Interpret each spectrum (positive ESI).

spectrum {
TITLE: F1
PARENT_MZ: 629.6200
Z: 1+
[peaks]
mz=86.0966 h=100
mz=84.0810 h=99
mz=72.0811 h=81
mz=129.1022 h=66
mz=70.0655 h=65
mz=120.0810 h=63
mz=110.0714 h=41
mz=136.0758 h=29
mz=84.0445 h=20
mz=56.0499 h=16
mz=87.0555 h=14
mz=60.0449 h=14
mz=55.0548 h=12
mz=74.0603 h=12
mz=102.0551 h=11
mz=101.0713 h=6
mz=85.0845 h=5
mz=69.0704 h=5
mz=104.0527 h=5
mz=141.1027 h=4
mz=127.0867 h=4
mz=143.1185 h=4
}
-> Fragments with one fitting formula: 136.0758 C8H10NO+, 129.1022 C6H13N2O+, 120.0810 C8H10N+, 110.0714 C5H8N3+, 102.0551 C4H8NO2+, 101.0713 C4H9N2O+, 87.0555 C3H7N2O+, 86.0966 C5H12N+, 84.0810 C5H10N+, 84.0445 C4H6NO+, 74.0603 C3H8NO+, 72.0811 C4H10N+, 70.0655 C4H8N+, 60.0449 C2H6NO+, 56.0499 C3H6N+, 55.0548 C4H7+. Possible markers: 136.0758 (tyrosine immonium), 120.0810 (phenylalanine immonium), 110.0714 (histidine immonium). Formula candidates: C38H81N2O4+ 0.19. RT 4.5 min.

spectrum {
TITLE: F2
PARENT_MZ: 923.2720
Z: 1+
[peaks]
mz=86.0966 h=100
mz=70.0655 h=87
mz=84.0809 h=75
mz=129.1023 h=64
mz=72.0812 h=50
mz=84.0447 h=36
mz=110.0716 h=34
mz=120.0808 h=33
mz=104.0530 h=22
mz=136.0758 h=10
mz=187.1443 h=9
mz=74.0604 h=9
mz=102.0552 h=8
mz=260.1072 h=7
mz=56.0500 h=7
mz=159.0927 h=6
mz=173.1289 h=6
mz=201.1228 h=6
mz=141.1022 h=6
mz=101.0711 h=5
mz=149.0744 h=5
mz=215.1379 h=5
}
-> Fragments with one fitting formula: 173.1289 C8H17N2O2+, 136.0758 C8H10NO+, 129.1023 C6H13N2O+, 120.0808 C8H10N+, 110.0716 C5H8N3+, 102.0552 C4H8NO2+, 101.0711 C4H9N2O+, 86.0966 C5H12N+, 84.0809 C5H10N+, 84.0447 C4H6NO+, 74.0604 C3H8NO+, 72.0812 C4H10N+, 70.0655 C4H8N+, 56.0500 C3H6N+. Possible markers: 120.0808 (phenylalanine immonium), 110.0716 (histidine immonium), 86.0966 (leucine or isoleucine immonium). RT 4.0 min.

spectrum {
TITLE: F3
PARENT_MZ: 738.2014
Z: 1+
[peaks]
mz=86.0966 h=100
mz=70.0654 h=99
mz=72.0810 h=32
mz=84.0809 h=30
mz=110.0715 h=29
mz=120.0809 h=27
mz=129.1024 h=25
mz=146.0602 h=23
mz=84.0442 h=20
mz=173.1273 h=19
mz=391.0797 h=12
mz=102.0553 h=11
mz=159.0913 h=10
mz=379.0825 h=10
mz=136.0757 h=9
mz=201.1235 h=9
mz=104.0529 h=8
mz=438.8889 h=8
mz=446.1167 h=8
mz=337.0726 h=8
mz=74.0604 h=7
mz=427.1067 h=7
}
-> Fragments with one fitting formula: 159.0913 C10H11N2+, 136.0757 C8H10NO+, 129.1024 C6H13N2O+, 120.0809 C8H10N+, 110.0715 C5H8N3+, 102.0553 C4H8NO2+, 86.0966 C5H12N+, 84.0809 C5H10N+, 84.0442 C4H6NO+, 74.0604 C3H8NO+, 72.0810 C4H10N+, 70.0654 C4H8N+. Possible markers: 120.0809 (phenylalanine immonium), 110.0715 (histidine immonium), 86.0966 (leucine or isoleucine immonium). RT 3.5 min.

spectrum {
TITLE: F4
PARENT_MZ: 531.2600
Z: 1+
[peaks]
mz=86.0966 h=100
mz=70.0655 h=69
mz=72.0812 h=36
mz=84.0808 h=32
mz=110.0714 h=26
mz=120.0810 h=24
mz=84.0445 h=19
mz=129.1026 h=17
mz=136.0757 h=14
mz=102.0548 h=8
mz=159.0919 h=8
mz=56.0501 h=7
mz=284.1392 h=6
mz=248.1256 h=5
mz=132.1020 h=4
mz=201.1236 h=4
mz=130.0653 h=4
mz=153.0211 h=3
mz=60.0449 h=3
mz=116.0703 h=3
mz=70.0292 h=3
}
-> Fragments with one fitting formula: 159.0919 C10H11N2+, 136.0757 C8H10NO+, 129.1026 C6H13N2O+, 120.0810 C8H10N+, 110.0714 C5H8N3+, 102.0548 C4H8NO2+, 86.0966 C5H12N+, 84.0808 C5H10N+, 84.0445 C4H6NO+, 72.0812 C4H10N+, 70.0655 C4H8N+, 56.0501 C3H6N+. Possible markers: 120.0810 (phenylalanine immonium), 110.0714 (histidine immonium), 86.0966 (leucine or isoleucine immonium). RT 3.5 min.

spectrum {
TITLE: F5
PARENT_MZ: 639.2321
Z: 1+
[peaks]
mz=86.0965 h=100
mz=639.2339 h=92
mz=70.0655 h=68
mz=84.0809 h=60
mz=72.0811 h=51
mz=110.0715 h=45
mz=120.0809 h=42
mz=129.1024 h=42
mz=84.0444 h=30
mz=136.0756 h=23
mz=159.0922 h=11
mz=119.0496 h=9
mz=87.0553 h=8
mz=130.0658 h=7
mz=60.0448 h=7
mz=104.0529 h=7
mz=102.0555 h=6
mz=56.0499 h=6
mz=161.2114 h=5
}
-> Fragments with one fitting formula: 159.0922 C10H11N2+, 130.0658 C9H8N+, 129.1024 C6H13N2O+, 120.0809 C8H10N+, 110.0715 C5H8N3+, 102.0555 C4H8NO2+, 87.0553 C3H7N2O+, 86.0965 C5H12N+, 84.0809 C5H10N+, 84.0444 C4H6NO+, 72.0811 C4H10N+, 70.0655 C4H8N+, 60.0448 C2H6NO+, 56.0499 C3H6N+. Possible markers: 120.0809 (phenylalanine immonium), 110.0715 (histidine immonium), 86.0965 (leucine or isoleucine immonium). RT 4.1 min.

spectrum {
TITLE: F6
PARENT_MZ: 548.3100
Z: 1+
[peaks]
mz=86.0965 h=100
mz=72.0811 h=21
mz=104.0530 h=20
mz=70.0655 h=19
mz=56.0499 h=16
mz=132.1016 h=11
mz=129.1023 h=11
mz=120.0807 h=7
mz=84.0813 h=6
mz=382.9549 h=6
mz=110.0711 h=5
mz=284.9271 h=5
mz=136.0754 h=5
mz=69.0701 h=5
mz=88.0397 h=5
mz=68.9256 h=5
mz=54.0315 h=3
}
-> Fragments with one fitting formula: 129.1023 C6H13N2O+, 120.0807 C8H10N+, 110.0711 C5H8N3+, 86.0965 C5H12N+, 84.0813 C5H10N+, 72.0811 C4H10N+, 70.0655 C4H8N+, 56.0499 C3H6N+. Possible markers: 86.0965 (leucine or isoleucine immonium), 70.0655 (proline immonium). Formula candidates: C30H43N3NaO5+ 0.12. RT 4.3 min.

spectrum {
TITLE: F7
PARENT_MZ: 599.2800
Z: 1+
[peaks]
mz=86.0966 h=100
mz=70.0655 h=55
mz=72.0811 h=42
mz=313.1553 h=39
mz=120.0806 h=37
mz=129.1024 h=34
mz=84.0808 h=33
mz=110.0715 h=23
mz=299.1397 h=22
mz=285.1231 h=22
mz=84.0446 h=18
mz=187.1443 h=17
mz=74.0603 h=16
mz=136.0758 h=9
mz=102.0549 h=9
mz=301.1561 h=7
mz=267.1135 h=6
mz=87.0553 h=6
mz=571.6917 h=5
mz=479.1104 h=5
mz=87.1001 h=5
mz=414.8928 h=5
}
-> Fragments with one fitting formula: 136.0758 C8H10NO+, 129.1024 C6H13N2O+, 120.0806 C8H10N+, 110.0715 C5H8N3+, 102.0549 C4H8NO2+, 87.0553 C3H7N2O+, 86.0966 C5H12N+, 84.0808 C5H10N+, 84.0446 C4H6NO+, 74.0603 C3H8NO+, 72.0811 C4H10N+, 70.0655 C4H8N+. Possible markers: 120.0806 (phenylalanine immonium), 110.0715 (histidine immonium), 86.0966 (leucine or isoleucine immonium). Formula candidates: C28H43N2O12+ 0.12. RT 3.9 min.

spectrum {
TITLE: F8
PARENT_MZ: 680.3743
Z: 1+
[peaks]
mz=239.1143 h=100 ann=C10H15N4O3+
mz=452.2264 h=53
mz=353.1577 h=52 ann=C14H21N6O5+
mz=70.0655 h=34 ann=C4H8N+
mz=229.1548 h=23 ann=C11H21N2O3+
mz=110.0712 h=22 ann=C5H8N3+
mz=195.0878 h=20 ann=C8H11N4O2+
mz=167.0932 h=8 ann=C7H11N4O+
mz=166.0607 h=8 ann=C7H8N3O2+
mz=424.2287 h=7
mz=379.1736 h=6 ann=C16H23N6O5+
mz=252.1091 h=6
mz=354.1616 h=4
mz=221.1037 h=4 ann=C10H13N4O2+
mz=280.1050 h=4
mz=445.8576 h=4
mz=362.1679 h=4
mz=336.1342 h=4 ann=C19H18N3O3+
mz=213.0871 h=4 ann=C9H13N2O4+
mz=120.0809 h=4
mz=86.0966 h=4
mz=331.0528 h=4
}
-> Likely formula C30H49N9O9 ([M+H]+, ion C30H50N9O9+). RT 2.2 min.

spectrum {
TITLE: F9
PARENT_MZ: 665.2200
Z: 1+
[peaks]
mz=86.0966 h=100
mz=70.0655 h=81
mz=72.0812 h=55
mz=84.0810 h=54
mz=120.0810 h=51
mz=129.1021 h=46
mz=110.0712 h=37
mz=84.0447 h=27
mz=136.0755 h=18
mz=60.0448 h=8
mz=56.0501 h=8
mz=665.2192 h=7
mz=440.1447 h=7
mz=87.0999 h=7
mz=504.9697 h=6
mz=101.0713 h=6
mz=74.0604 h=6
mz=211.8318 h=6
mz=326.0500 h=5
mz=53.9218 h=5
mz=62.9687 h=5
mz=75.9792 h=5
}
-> Fragments with one fitting formula: 120.0810 C8H10N+, 110.0712 C5H8N3+, 101.0713 C4H9N2O+, 86.0966 C5H12N+, 84.0810 C5H10N+, 84.0447 C4H6NO+, 74.0604 C3H8NO+, 72.0812 C4H10N+, 70.0655 C4H8N+, 60.0448 C2H6NO+, 56.0501 C3H6N+. Possible markers: 120.0810 (phenylalanine immonium), 110.0712 (histidine immonium), 86.0966 (leucine or isoleucine immonium). RT 4.2 min.

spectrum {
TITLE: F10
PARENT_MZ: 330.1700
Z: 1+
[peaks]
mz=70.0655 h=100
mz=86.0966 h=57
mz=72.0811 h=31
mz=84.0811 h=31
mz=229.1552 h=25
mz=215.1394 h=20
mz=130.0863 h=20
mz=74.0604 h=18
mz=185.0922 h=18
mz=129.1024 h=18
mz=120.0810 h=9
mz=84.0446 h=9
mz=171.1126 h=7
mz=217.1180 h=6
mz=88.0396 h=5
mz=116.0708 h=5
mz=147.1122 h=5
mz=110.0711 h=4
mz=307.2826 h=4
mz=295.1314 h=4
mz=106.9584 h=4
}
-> Fragments with one fitting formula: 130.0863 C6H12NO2+, 129.1024 C6H13N2O+, 120.0810 C8H10N+, 116.0708 C5H10NO2+, 88.0396 C3H6NO2+, 86.0966 C5H12N+, 84.0811 C5H10N+, 84.0446 C4H6NO+, 74.0604 C3H8NO+, 72.0811 C4H10N+, 70.0655 C4H8N+. Possible markers: 86.0966 (leucine or isoleucine immonium), 84.0811 (lysine or pipecolate immonium), 70.0655 (proline immonium). RT 1.2 min.

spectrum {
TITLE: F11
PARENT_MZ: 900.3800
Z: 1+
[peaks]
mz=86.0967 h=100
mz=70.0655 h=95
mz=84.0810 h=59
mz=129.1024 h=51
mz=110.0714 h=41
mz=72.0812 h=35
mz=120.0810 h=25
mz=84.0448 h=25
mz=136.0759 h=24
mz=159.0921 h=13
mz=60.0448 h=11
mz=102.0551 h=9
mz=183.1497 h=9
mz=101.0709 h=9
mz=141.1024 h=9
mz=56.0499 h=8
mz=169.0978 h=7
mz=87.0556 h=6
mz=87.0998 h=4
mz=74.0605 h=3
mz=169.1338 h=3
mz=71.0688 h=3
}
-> Fragments with one fitting formula: 159.0921 C10H11N2+, 141.1024 C7H13N2O+, 136.0759 C8H10NO+, 129.1024 C6H13N2O+, 120.0810 C8H10N+, 110.0714 C5H8N3+, 102.0551 C4H8NO2+, 101.0709 C4H9N2O+, 87.0556 C3H7N2O+, 86.0967 C5H12N+, 84.0810 C5H10N+, 84.0448 C4H6NO+, 72.0812 C4H10N+, 70.0655 C4H8N+, 60.0448 C2H6NO+, 56.0499 C3H6N+. Possible markers: 136.0759 (tyrosine immonium), 120.0810 (phenylalanine immonium), 110.0714 (histidine immonium). RT 4.4 min.

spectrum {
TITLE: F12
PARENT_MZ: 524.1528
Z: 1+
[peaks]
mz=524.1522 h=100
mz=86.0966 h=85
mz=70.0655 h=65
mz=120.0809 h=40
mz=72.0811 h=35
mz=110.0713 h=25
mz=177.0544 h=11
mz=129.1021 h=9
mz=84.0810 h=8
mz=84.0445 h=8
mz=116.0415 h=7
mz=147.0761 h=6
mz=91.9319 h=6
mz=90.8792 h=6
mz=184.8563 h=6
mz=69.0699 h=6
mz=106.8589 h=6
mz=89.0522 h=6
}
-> Fragments with one fitting formula: 147.0761 C5H11N2O3+, 120.0809 C8H10N+, 110.0713 C5H8N3+, 86.0966 C5H12N+, 84.0810 C5H10N+, 84.0445 C4H6NO+, 72.0811 C4H10N+, 70.0655 C4H8N+, 69.0699 C5H9+. Possible markers: 120.0809 (phenylalanine immonium), 110.0713 (histidine immonium), 86.0966 (leucine or isoleucine immonium). RT 3.8 min.

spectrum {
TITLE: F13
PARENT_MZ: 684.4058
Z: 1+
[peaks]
mz=70.0655 h=100 ann=C4H8N+
mz=175.1196 h=42 ann=C6H15N4O2+
mz=183.1494 h=33 ann=C10H19N2O+
mz=684.4048 h=29 ann=C30H54N9O9+ (precursor)
mz=211.1435 h=12 ann=C11H19N2O2+
mz=86.0963 h=11 ann=C5H12N+
mz=169.0976 h=10 ann=C8H13N2O2+
mz=116.0706 h=10 ann=C5H10NO2+
mz=112.0869 h=8 ann=C5H10N3+
mz=129.1026 h=7 ann=C6H13N2O+
mz=72.0811 h=7 ann=C4H10N+
mz=241.0744 h=7
mz=394.0408 h=6
mz=191.9230 h=6
mz=110.0709 h=6 ann=C5H8N3+
mz=483.8628 h=5
mz=63.9903 h=5
mz=73.9340 h=5
mz=55.0209 h=5
}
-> Likely formula C30H53N9O9 ([M+H]+, ion C30H54N9O9+). Likely class: Polypeptides. RT 2.2 min.

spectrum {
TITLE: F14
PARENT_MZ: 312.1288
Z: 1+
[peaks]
mz=136.0760 h=100 ann=C8H10NO+
mz=276.1131 h=57
mz=153.0549 h=46 ann=C8H9O3+
mz=110.0714 h=40
mz=88.0395 h=19 ann=C3H6NO2+
mz=294.1192 h=18 ann=C11H20NO8+
mz=133.0320 h=17
mz=84.0811 h=17 ann=C5H10N+
mz=137.0795 h=17
mz=234.0979 h=16 ann=C9H16NO6+
mz=81.0338 h=16 ann=C5H5O+
mz=60.0449 h=16 ann=C2H6NO+
mz=276.0857 h=14
mz=110.0603 h=14 ann=C6H8NO+
mz=170.0816 h=14 ann=C8H12NO3+
mz=150.0585 h=13
mz=148.0607 h=13 ann=C5H10NO4+
mz=84.0447 h=12 ann=C4H6NO+
mz=252.1088 h=12 ann=C9H18NO7+
mz=104.0531 h=12
mz=70.0655 h=12 ann=C4H8N+
mz=83.0495 h=11 ann=C5H7O+
}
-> Tentative composition C11H22NO9+. Another ion of the same compound would help confirm this. RT 0.3 min.

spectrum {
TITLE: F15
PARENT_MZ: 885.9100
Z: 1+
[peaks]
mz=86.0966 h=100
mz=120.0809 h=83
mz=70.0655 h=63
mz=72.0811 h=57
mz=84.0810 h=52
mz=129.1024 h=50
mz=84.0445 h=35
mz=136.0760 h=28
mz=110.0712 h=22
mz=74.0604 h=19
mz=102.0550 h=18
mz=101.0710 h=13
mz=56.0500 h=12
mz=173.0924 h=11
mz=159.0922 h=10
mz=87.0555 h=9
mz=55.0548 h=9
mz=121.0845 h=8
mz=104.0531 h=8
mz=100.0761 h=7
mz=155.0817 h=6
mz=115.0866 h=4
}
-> Fragments with one fitting formula: 173.0924 C7H13N2O3+, 159.0922 C10H11N2+, 155.0817 C7H11N2O2+, 136.0760 C8H10NO+, 129.1024 C6H13N2O+, 120.0809 C8H10N+, 110.0712 C5H8N3+, 102.0550 C4H8NO2+, 101.0710 C4H9N2O+, 100.0761 C5H10NO+, 87.0555 C3H7N2O+, 86.0966 C5H12N+, 84.0810 C5H10N+, 84.0445 C4H6NO+, 74.0604 C3H8NO+, 72.0811 C4H10N+, 70.0655 C4H8N+, 56.0500 C3H6N+, 55.0548 C4H7+. Possible markers: 136.0760 (tyrosine immonium), 120.0809 (phenylalanine immonium), 110.0712 (histidine immonium). RT 4.2 min.

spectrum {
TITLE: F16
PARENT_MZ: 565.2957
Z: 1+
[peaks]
mz=565.2959 h=100 ann=C26H41N6O8+ (precursor)
mz=70.0655 h=72 ann=C4H8N+
mz=177.0547 h=53 ann=C10H9O3+
mz=86.0966 h=53 ann=C5H12N+
mz=353.1427 h=49 ann=C10H21N6O8+
mz=466.2288 h=46 ann=C21H32N5O7+
mz=136.0759 h=43 ann=C8H10NO+
mz=72.0811 h=36 ann=C4H10N+
mz=267.1705 h=26 ann=C14H23N2O3+
mz=110.0716 h=25 ann=C5H8N3+
mz=84.0809 h=24 ann=C5H10N+
mz=120.0810 h=20 ann=C8H10N+
mz=84.0447 h=18 ann=C4H6NO+
mz=159.0921 h=17 ann=C10H11N2+
mz=129.1025 h=16 ann=C6H13N2O+
mz=178.0591 h=13
mz=420.2212 h=12 ann=C17H32N4O8+•
mz=307.1393 h=11
mz=124.0872 h=11 ann=C6H10N3+
mz=335.1339 h=7 ann=C15H19N4O5+
mz=268.1728 h=7
mz=145.0285 h=7 ann=C9H5O2+
}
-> Likely formula C26H40N6O8 ([M+H]+, ion C26H41N6O8+). A better scan would help confirm this. RT 2.6 min.
Ranked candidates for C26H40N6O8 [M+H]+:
  CC(C)CC(N)C(=O)NC(C(=O)NC(C)C(=O)NC(Cc1ccccc1)C(=O)NC(CC(N)=O)C(=O)O)C(C)O (in silico): 0.12
  other: 0.88

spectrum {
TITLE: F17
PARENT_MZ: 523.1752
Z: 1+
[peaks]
mz=120.0809 h=100 ann=C8H10N+
mz=70.0655 h=81 ann=C4H8N+
mz=177.0549 h=52 ann=C10H9O3+
mz=86.0966 h=42 ann=C5H12N+
mz=72.0811 h=42 ann=C4H10N+
mz=143.1181 h=32 ann=C7H15N2O+
mz=267.1707 h=23 ann=C14H23N2O3+
mz=121.0844 h=19
mz=129.1025 h=17 ann=C6H13N2O+
mz=171.1129 h=16 ann=C8H15N2O2+
mz=145.0285 h=13 ann=C9H5O2+
mz=185.0924 h=11 ann=C8H13N2O3+
mz=250.1433 h=11 ann=C14H20NO3+
mz=363.7213 h=10
mz=84.0809 h=10 ann=C5H10N+
mz=157.0973 h=9 ann=C7H13N2O2+
mz=116.0709 h=8 ann=C5H10NO2+
mz=71.0688 h=7
mz=136.0758 h=7 ann=C8H10NO+
mz=167.0819 h=6 ann=C8H11N2O2+
mz=144.1215 h=6
mz=84.0447 h=6 ann=C4H6NO+
}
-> Likely formula C24H30N2O9S ([M+H]+, ion C24H31N2O9S+). Likely class: Cinnamic acids and derivatives. A better scan would help confirm this. RT 3.2 min.
Ranked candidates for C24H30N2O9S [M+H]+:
  COc1cc(CCC(=O)NCCCCNC(=O)C=Cc2ccc(OS(=O)(=O)O)c(OC)c2)ccc1O (in silico): 0.15
  other: 0.85

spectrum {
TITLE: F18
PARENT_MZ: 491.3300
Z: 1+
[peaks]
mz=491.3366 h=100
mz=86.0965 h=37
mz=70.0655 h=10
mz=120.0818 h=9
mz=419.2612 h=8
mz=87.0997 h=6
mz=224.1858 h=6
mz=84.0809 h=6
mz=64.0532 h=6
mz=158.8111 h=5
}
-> Fragments with one fitting formula: 86.0965 C5H12N+, 84.0809 C5H10N+, 70.0655 C4H8N+. Possible markers: 86.0965 (leucine or isoleucine immonium), 84.0809 (lysine or pipecolate immonium), 70.0655 (proline immonium). RT 4.1 min.

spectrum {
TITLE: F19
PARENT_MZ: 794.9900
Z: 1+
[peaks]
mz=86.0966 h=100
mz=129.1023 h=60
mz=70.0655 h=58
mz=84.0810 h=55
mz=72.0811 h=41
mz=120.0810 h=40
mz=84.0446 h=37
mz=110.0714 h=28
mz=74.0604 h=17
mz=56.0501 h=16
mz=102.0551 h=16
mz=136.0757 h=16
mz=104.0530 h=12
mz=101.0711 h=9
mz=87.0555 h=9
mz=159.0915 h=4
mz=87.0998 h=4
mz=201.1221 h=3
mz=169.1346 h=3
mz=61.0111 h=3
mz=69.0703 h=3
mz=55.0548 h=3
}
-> Fragments with one fitting formula: 136.0757 C8H10NO+, 129.1023 C6H13N2O+, 120.0810 C8H10N+, 110.0714 C5H8N3+, 102.0551 C4H8NO2+, 101.0711 C4H9N2O+, 87.0555 C3H7N2O+, 86.0966 C5H12N+, 84.0810 C5H10N+, 84.0446 C4H6NO+, 74.0604 C3H8NO+, 72.0811 C4H10N+, 70.0655 C4H8N+, 56.0501 C3H6N+. Possible markers: 136.0757 (tyrosine immonium), 120.0810 (phenylalanine immonium), 110.0714 (histidine immonium). RT 4.2 min.

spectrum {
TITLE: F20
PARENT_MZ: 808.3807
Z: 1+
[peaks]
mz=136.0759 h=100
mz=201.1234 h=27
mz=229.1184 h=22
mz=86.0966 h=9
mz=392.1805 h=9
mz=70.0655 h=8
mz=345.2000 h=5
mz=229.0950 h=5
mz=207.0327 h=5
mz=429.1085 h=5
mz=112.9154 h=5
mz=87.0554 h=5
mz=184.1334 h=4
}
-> Fragments with one fitting formula: 136.0759 C8H10NO+, 86.0966 C5H12N+, 70.0655 C4H8N+. Possible markers: 136.0759 (tyrosine immonium). RT 2.6 min.

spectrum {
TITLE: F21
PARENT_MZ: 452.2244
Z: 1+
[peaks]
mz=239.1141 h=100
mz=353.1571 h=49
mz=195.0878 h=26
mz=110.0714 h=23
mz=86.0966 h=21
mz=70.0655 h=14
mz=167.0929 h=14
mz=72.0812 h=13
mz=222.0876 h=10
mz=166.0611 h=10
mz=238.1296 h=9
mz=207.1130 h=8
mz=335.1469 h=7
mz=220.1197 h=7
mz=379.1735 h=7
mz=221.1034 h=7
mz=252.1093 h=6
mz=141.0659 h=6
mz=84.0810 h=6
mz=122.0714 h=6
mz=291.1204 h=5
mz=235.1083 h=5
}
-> Fragments with one fitting formula: 167.0929 C7H11N4O+, 141.0659 C6H9N2O2+, 122.0714 C6H8N3+, 110.0714 C5H8N3+, 86.0966 C5H12N+, 84.0810 C5H10N+, 72.0812 C4H10N+, 70.0655 C4H8N+. Possible markers: 110.0714 (histidine immonium), 86.0966 (leucine or isoleucine immonium). RT 2.2 min.

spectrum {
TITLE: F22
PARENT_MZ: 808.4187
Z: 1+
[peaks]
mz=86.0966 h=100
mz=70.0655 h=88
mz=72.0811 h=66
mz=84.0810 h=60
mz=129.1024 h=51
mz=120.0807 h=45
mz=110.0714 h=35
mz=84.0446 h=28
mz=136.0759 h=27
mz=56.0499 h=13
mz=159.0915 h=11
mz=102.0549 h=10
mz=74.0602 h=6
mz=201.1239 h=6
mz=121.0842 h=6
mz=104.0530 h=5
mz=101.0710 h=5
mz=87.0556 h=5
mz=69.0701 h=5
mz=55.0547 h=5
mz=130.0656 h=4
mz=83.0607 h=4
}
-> Fragments with one fitting formula: 159.0915 C10H11N2+, 136.0759 C8H10NO+, 129.1024 C6H13N2O+, 120.0807 C8H10N+, 110.0714 C5H8N3+, 102.0549 C4H8NO2+, 101.0710 C4H9N2O+, 86.0966 C5H12N+, 84.0810 C5H10N+, 84.0446 C4H6NO+, 74.0602 C3H8NO+, 72.0811 C4H10N+, 70.0655 C4H8N+, 56.0499 C3H6N+. Possible markers: 136.0759 (tyrosine immonium), 120.0807 (phenylalanine immonium), 110.0714 (histidine immonium). RT 4.3 min.

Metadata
Organism or sample type: Mus musculus
Instrument: Q Exactive
Preparation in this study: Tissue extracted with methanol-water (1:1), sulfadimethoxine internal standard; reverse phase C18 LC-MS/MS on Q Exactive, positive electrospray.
This injection: extract: methanol-water (1:1); material: colon; method: reverse phase C18, positive ESI, Q Exactive
Study: ABX 3D Mouse Plates 1-16
